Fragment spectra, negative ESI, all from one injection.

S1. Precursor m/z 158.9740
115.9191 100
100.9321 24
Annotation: Likely inorganic or metal-containing ion. (p = 0.80). RT = 11.1 min Collision energy 30.

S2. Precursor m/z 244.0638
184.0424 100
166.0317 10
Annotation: Best ion formula, uncertain: C10H14NO4S-. A better scan would help confirm this. (p = 0.75). RT = 11.1 min Collision energy 30.
Fragment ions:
- 166.0317: C8H8NOS- (C2H6O3 lost)
- 184.0424: C8H10NO2S- (C2H4O2 lost)

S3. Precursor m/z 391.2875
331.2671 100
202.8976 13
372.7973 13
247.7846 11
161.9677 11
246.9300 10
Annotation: Best ion formula, uncertain: C21H43O4S-. A better scan would help confirm this. (p = 0.74). RT = 11.2 min Collision energy 30.
Chance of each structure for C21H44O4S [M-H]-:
- 3-octadecylsulfonylpropane-1,2-diol, CCCCCCCCCCCCCCCCCCS(=O)(=O)CC(O)CO: 0.15
- other: 0.85
Fragment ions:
- 331.2671: C19H39O2S- (C2H4O2 lost)

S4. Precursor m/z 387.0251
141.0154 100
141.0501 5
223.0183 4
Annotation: Likely salt cluster ion: C10H15O10Na4-. (p = 0.79). RT = 11.1 min Collision energy 30.

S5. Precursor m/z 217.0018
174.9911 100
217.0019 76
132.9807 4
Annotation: Formula candidates: C7H6ClN2O4- (score 0.08, explains 83%). Neutral losses: C2H2O to 174.9911. RT = 11.1 min Collision energy 30.

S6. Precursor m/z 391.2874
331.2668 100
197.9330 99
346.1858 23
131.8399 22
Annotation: Best ion formula, uncertain: C21H43O4S-. A better scan would help confirm this. RT = 11.1 min Collision energy 30.

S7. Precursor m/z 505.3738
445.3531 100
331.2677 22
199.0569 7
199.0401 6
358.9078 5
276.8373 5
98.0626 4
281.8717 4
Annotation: Best ion formula, uncertain: C27H53O8-. (p = 0.73). RT = 11.1 min Collision energy 30.
Fragment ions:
- 445.3531: C25H49O6- (C2H4O2 lost)

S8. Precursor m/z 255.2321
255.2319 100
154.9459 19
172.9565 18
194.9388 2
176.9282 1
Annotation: Best ion formula, uncertain: C16H31O2-. RT = 11.1 min Collision energy 30.

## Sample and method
Organism: Homo sapiens
Mass spectrometer: Thermo Q Exactive Plus Orbitrap
Study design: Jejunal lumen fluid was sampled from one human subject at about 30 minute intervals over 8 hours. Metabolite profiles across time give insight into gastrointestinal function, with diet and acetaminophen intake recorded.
Method: CSH, negative mode
Material: jejunum lumen supernatant
Time: time point 8
Run details: factor: Time point 8
Dataset: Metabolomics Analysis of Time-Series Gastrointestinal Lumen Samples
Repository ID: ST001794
